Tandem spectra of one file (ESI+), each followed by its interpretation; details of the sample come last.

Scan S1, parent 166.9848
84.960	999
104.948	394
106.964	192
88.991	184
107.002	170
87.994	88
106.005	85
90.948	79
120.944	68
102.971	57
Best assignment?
Reads as inorganic or metal-containing ion. Retention 9.4 min.

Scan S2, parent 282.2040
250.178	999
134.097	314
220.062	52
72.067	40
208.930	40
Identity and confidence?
Losses from the precursor: CH4O to 250.178. Retention 9.3 min.

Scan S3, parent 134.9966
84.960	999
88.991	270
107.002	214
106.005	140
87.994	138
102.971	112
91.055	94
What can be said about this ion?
Likely calcium adduct ion: CaC2H7O4+. Retention 9.3 min.

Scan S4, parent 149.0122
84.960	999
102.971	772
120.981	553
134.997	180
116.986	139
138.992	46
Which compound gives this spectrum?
Reads as inorganic or metal-containing ion. Retention 9.4 min.

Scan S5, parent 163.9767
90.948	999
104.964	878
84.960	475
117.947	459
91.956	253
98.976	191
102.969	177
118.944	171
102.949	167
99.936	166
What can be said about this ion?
Reads as inorganic or metal-containing ion. Retention 9.4 min.

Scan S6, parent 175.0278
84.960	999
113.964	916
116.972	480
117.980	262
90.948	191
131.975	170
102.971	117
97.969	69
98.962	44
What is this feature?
Reads as inorganic or metal-containing ion. Retention 9.2 min.

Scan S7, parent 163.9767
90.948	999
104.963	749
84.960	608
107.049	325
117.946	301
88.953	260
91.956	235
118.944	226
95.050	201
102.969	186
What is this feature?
Reads as inorganic or metal-containing ion. Retention 9.2 min.

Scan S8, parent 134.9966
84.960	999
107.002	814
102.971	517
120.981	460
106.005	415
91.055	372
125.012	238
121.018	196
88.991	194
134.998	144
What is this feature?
Likely calcium adduct ion: CaC2H7O4+. Retention 9.2 min.

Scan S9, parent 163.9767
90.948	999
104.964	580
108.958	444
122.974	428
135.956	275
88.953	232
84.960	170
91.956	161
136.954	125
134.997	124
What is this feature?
Reads as inorganic or metal-containing ion. Retention 9.2 min.

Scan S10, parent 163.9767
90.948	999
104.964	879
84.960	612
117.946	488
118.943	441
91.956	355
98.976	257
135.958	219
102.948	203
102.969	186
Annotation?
Reads as inorganic or metal-containing ion. Retention 9.1 min.

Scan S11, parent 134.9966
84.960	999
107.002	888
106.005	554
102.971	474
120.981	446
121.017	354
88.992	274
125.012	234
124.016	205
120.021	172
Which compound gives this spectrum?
Likely calcium adduct ion: CaC2H7O4+. Retention 9.5 min.

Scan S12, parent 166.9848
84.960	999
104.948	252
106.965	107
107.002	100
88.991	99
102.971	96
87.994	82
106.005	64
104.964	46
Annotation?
Reads as inorganic or metal-containing ion. Retention 9.2 min.

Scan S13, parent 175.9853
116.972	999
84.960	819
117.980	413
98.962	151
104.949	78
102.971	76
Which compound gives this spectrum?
Reads as inorganic or metal-containing ion. Retention 9.5 min.

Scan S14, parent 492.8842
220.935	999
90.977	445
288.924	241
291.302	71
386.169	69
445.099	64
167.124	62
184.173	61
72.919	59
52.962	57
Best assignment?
Reads as inorganic or metal-containing ion. Retention 9.5 min.

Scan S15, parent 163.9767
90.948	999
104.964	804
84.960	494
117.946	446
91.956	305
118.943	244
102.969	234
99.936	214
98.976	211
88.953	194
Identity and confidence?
Reads as inorganic or metal-containing ion. Retention 9.5 min.

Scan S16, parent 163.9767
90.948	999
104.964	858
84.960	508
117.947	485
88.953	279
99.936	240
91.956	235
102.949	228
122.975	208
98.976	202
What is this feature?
Reads as inorganic or metal-containing ion. Retention 9.4 min.

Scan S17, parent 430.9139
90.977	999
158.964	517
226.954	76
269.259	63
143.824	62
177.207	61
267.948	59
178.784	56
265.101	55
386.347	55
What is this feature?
Likely salt cluster ion: C6H6O12Na7+. Retention 9.5 min.

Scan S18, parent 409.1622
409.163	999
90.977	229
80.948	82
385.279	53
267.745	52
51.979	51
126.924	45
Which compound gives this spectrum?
Tentative composition C22H26NaO6+. This scan alone may not settle the call. Retention 9.4 min.

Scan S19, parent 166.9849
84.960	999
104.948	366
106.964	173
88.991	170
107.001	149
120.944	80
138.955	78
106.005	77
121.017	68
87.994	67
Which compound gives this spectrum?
Reads as inorganic or metal-containing ion. Retention 9.5 min.

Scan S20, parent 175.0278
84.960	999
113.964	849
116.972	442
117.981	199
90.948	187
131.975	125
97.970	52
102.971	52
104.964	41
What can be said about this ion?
Reads as inorganic or metal-containing ion. Retention 9.1 min.

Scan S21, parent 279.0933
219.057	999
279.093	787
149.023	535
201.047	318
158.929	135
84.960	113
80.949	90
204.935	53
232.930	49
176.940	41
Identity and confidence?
Ion formula C18H16OP+; adduct and structure open. Much of the strong signal is not assigned to this ion. Retention 9.5 min.

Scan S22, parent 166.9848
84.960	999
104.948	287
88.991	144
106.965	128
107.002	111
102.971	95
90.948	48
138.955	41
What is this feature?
Reads as inorganic or metal-containing ion. Retention 9.1 min.

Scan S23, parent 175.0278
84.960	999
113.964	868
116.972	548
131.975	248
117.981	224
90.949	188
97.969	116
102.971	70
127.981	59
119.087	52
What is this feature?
Reads as inorganic or metal-containing ion. Retention 9.3 min.

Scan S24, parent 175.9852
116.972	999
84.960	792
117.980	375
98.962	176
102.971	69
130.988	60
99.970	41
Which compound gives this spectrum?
Reads as inorganic or metal-containing ion. Retention 9.5 min.

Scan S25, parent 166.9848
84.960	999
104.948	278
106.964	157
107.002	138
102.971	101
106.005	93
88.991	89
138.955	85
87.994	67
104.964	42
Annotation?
Reads as inorganic or metal-containing ion. Retention 9.3 min.

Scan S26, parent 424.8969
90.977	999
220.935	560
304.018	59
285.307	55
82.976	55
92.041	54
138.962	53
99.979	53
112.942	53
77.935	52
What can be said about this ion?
Reads as inorganic or metal-containing ion. Retention 9.5 min.

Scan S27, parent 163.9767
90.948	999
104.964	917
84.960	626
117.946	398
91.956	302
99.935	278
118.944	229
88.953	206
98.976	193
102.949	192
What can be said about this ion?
Reads as inorganic or metal-containing ion. Retention 9.3 min.

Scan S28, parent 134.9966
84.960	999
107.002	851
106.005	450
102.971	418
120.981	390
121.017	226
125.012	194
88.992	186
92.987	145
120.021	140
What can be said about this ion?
Likely calcium adduct ion: CaC2H7O4+. Retention 9.4 min.

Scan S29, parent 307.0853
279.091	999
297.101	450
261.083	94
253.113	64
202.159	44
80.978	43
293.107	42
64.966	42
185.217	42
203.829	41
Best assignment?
Reads as metal adduct ion. Retention 9.3 min.

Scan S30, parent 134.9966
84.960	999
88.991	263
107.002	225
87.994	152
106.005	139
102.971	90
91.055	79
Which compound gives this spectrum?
Likely calcium adduct ion: CaC2H7O4+. Retention 9.3 min.

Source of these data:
MS platform: Thermo Fusion
Material: metabolite standards
Run type: standard
Study: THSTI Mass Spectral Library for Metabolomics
Keywords: metabolomics, standards
